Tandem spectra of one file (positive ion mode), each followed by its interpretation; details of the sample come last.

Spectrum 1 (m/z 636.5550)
89.060:75 149.096:77[C10H13O+] 163.112:59[C11H15O+] 173.096:57[C12H13O+] 187.148:95[C14H19+] 191.107:190[C12H15O2+] 209.117:252[C12H17O3+] 229.158:75[C16H21O+] 233.154:88[C15H21O2+] 237.185:132[C15H25O2+] 247.169:190[C16H23O2+] 265.180:999[C16H25O3+] 275.164:255[C17H23O3+] 282.317:66[C19H40N+] 293.175:132[C17H25O4+] 303.231:123[C20H31O2+] 331.227:240[C21H31O3+] 349.238:434[C21H33O4+] 447.348:73
Call: Likely formula C39H70O5 ([M+NH4]+, ion C39H74NO5+). A better scan would help confirm this. (p = 0.79). RT = 341 s

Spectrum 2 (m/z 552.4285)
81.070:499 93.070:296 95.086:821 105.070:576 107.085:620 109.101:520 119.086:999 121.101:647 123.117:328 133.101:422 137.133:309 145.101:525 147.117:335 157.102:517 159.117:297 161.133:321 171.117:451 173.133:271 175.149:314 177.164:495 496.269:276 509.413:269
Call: Ranked ion formulas (unconfirmed): C32H58NO6+, score 0.30. Small ions: 161.133 C12H17+, 159.117 C12H15+, 157.102 C12H13+, 147.117 C11H15+, 123.117 C9H15+, 109.101 C8H13+, 95.086 C7H11+, 93.070 C7H9+, 81.070 C6H9+. RT = 346 s

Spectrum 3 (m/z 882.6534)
204.175:280[C14H22N+] 222.186:56[C14H24NO+] 302.151:999 882.659:179[precursor]
Call: Tentative composition C44H93NNaO14+. Another ion of the same compound would help confirm this. (p = 0.72). RT = 359 s

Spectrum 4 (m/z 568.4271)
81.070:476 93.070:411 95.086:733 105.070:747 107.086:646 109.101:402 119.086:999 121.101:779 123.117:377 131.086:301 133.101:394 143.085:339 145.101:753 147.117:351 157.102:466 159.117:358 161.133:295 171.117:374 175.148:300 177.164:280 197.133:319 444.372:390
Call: Small ions: 161.133 C12H17+, 159.117 C12H15+, 157.102 C12H13+, 145.101 C11H13+, 131.086 C10H11+, 123.117 C9H15+, 121.101 C9H13+, 119.086 C9H11+, 107.086 C8H11+, 105.070 C8H9+, 95.086 C7H11+, 93.070 C7H9+, 81.070 C6H9+. RT = 359 s

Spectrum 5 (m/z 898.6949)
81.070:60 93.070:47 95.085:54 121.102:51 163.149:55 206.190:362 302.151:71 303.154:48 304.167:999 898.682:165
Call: Small ions: 163.149 C12H19+, 121.102 C9H13+, 81.070 C6H9+. RT = 361 s

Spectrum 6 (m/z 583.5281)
81.070:818[C6H9+] 83.086:900[C6H11+] 95.086:999[C7H11+] 97.101:994[C7H13+] 107.085:320[C8H11+] 109.101:662[C8H13+] 111.117:501[C8H15+] 119.086:289[C9H11+] 121.101:372[C9H13+] 123.116:361[C9H15+] 133.102:416[C10H13+] 135.117:291[C10H15+] 147.117:422[C11H15+] 149.133:320[C11H17+] 155.143:422[C10H19O+] 161.133:405[C12H17+] 165.128:460[C11H17O+] 245.226:704[C18H29+] 263.237:720[C18H31O+] 281.247:653[C18H33O2+] 282.276:334 299.258:635[C18H35O3+]
Call: Likely formula C36H70O5 ([M+H]+, ion C36H71O5+). (p = 0.78). RT = 362 s

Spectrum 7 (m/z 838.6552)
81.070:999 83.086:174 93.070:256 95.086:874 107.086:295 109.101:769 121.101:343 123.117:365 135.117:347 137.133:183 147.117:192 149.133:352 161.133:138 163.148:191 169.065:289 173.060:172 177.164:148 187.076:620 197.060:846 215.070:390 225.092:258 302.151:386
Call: Small ions: 161.133 C12H17+, 149.133 C11H17+, 135.117 C10H15+, 123.117 C9H15+, 109.101 C8H13+, 107.086 C8H11+, 95.086 C7H11+, 93.070 C7H9+, 83.086 C6H11+, 81.070 C6H9+. RT = 367 s

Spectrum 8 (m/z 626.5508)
81.070:999[C6H9+] 83.086:111[C6H11+] 93.070:216[C7H9+] 95.085:438[C7H11+] 105.070:124[C8H9+] 107.086:267[C8H11+] 109.101:531[C8H13+] 119.086:173[C9H11+] 121.101:289[C9H13+] 123.117:181[C9H15+] 133.101:168[C10H13+] 135.117:198[C10H15+] 137.132:152[C10H17+] 147.117:180[C11H15+] 149.133:158[C11H17+] 159.117:125[C12H15+] 161.132:133[C12H17+] 173.133:99[C13H17+] 185.133:74[C14H17+] 201.164:92[C15H21+] 203.180:178[C15H23+] 447.346:77
Call: Tentative composition C41H72NO3+. (p = 0.69). RT = 368 s

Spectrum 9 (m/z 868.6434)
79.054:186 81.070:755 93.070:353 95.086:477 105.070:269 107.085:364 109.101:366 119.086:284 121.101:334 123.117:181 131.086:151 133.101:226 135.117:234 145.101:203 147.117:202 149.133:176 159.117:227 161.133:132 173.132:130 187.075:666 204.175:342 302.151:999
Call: Small ions: 159.117 C12H15+, 149.133 C11H17+, 147.117 C11H15+, 135.117 C10H15+, 133.101 C10H13+, 131.086 C10H11+, 121.101 C9H13+, 119.086 C9H11+, 105.070 C8H9+, 93.070 C7H9+, 81.070 C6H9+, 79.054 C6H7+. RT = 368 s

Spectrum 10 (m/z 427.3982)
77.006:20[C2H5OS+] 81.070:30[C6H9+] 83.086:136[C6H11+] 85.102:31[C6H13+] 87.026:58[C4H7S+] 95.085:31[C7H11+] 97.101:101[C7H13+] 106.896:13 109.101:25[C8H13+] 111.117:51[C8H15+] 123.117:15[C9H15+] 409.384:21[C27H53S+ (loss of H2O)] 427.397:999[precursor]
Call: Tentative composition C27H55OS+. (p = 0.55). RT = 369 s

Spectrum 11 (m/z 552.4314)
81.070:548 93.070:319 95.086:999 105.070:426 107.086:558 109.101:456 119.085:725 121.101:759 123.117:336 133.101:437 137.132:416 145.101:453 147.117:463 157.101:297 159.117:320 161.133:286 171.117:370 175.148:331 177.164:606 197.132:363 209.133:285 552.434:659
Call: Ranked ion formulas (unconfirmed): C32H58NO6+, score 0.09. Small ions: 157.101 C12H13+, 145.101 C11H13+, 133.101 C10H13+, 121.101 C9H13+, 109.101 C8H13+, 105.070 C8H9+, 95.086 C7H11+, 93.070 C7H9+, 81.070 C6H9+. RT = 370 s

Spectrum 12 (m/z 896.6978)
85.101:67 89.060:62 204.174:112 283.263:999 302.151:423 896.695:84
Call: Small ions: 89.060 C4H9O2+, 85.101 C6H13+. RT = 372 s

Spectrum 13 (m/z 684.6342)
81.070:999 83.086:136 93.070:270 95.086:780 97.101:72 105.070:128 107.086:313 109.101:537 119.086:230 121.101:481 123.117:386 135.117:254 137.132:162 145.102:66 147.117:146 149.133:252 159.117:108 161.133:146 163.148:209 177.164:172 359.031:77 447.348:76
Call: Ranked ion formulas (unconfirmed): C45H82NO3+, score 0.20. Small ions: 163.148 C12H19+, 161.133 C12H17+, 149.133 C11H17+, 147.117 C11H15+, 145.102 C11H13+, 135.117 C10H15+, 121.101 C9H13+, 119.086 C9H11+, 109.101 C8H13+, 107.086 C8H11+, 105.070 C8H9+, 97.101 C7H13+, 95.086 C7H11+, 93.070 C7H9+, 83.086 C6H11+, 81.070 C6H9+. RT = 377 s

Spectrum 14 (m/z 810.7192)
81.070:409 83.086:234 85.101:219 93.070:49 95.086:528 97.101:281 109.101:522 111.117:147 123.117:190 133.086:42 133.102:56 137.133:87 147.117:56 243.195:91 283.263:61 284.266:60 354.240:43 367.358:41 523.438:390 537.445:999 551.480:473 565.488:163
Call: Small ions: 147.117 C11H15+, 137.133 C10H17+, 133.102 C10H13+, 123.117 C9H15+, 111.117 C8H15+, 109.101 C8H13+, 97.101 C7H13+, 95.086 C7H11+, 85.101 C6H13+, 83.086 C6H11+, 81.070 C6H9+. RT = 377 s

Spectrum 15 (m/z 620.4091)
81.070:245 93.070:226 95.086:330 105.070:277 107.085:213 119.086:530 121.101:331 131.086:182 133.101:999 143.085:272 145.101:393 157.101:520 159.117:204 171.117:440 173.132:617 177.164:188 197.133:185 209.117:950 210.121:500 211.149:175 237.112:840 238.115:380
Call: Small ions: 159.117 C12H15+, 157.101 C12H13+, 133.101 C10H13+, 131.086 C10H11+, 105.070 C8H9+, 93.070 C7H9+, 81.070 C6H9+. RT = 390 s

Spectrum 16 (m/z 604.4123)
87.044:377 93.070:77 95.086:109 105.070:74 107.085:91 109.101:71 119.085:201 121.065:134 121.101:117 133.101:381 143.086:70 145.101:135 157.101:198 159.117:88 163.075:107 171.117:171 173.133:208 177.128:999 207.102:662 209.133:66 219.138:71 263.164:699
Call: Ranked ion formulas (unconfirmed): C35H59NO5P+, score 0.09. Small ions: 159.117 C12H15+, 157.101 C12H13+, 145.101 C11H13+, 143.086 C11H11+, 133.101 C10H13+, 109.101 C8H13+, 105.070 C8H9+, 95.086 C7H11+, 93.070 C7H9+, 87.044 C4H7O2+. RT = 395 s

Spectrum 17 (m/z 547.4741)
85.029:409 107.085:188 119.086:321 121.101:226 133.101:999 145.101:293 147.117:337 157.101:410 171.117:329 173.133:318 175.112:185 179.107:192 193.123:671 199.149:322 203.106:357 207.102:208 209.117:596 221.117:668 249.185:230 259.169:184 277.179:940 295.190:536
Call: Ranked ion formulas (unconfirmed): C35H63O4+, score 0.62. If C35H63O4+: main product ions: 295.190 C17H27O4+, 277.179 C17H25O3+, 259.169 C17H23O2+, 249.185 C16H25O2+, 221.117 C13H17O3+, 209.117 C12H17O3+, 207.102 C12H15O3+, 203.106 C13H15O2+, 199.149 C15H19+, 193.123 C12H17O2+, 179.107 C11H15O2+, 175.112 C12H15O+, 173.133 C13H17+, 171.117 C13H15+, 157.101 C12H13+, 147.117 C11H15+, 145.101 C11H13+, 133.101 C10H13+, 121.101 C9H13+, 119.086 C9H11+, 107.085 C8H11+, 85.029 C4H5O2+. RT = 396 s

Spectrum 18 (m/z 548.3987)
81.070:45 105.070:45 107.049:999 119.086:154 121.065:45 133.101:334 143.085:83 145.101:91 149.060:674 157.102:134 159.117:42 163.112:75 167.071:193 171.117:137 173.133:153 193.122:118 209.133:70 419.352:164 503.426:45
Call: Ranked ion formulas (unconfirmed): C29H58NO6S+, score 0.29; C32H54NO6+, score 0.10. Small ions: 157.102 C12H13+, 145.101 C11H13+, 133.101 C10H13+, 119.086 C9H11+. RT = 398 s

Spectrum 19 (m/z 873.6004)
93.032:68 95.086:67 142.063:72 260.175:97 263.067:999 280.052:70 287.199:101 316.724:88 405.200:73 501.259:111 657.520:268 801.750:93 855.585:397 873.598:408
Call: Precursor loses H2O to 855.585. Small ions: 95.086 C7H11+. RT = 400 s

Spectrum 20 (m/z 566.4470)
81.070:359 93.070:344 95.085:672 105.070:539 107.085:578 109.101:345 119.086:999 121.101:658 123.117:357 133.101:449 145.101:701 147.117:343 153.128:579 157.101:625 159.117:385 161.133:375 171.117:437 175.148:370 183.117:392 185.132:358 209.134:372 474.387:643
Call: Ranked ion formulas (unconfirmed): C33H60NO6+, score 0.08. Small ions: 171.117 C13H15+, 161.133 C12H17+, 159.117 C12H15+, 145.101 C11H13+, 121.101 C9H13+, 119.086 C9H11+, 109.101 C8H13+, 105.070 C8H9+, 93.070 C7H9+, 81.070 C6H9+. RT = 411 s

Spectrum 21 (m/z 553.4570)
83.086:102[C6H11+] 85.101:99[C6H13+] 95.086:78[C7H11+] 107.086:81[C8H11+] 109.102:73[C8H13+] 119.085:99[C9H11+] 121.102:103[C9H13+] 279.760:64 553.455:999[precursor]
Call: [M+Na]+ of C35H62O3; probably Irganox 1076, CCCCCCCCCCCCCCCCCCOC(=O)CCc1cc(C(C)(C)C)c(O)c(C(C)(C)C)c1 or a near isomer. Another ion of the same compound would help confirm this. (p = 0.73). RT = 411 s

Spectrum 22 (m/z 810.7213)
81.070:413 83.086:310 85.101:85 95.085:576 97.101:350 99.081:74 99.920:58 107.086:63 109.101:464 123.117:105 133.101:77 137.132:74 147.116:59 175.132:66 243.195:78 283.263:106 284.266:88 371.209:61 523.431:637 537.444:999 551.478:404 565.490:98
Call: Small ions: 123.117 C9H15+, 109.101 C8H13+, 97.101 C7H13+, 85.101 C6H13+, 83.086 C6H11+, 81.070 C6H9+. RT = 421 s

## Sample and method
Mass spectrometer: Q-Exactive
Study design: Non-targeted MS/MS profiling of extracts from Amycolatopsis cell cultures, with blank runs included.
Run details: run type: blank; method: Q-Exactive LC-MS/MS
Project: Amycolatopsis Extracts
Keywords: Amycolatopsis, LC-MS/MS, extracts
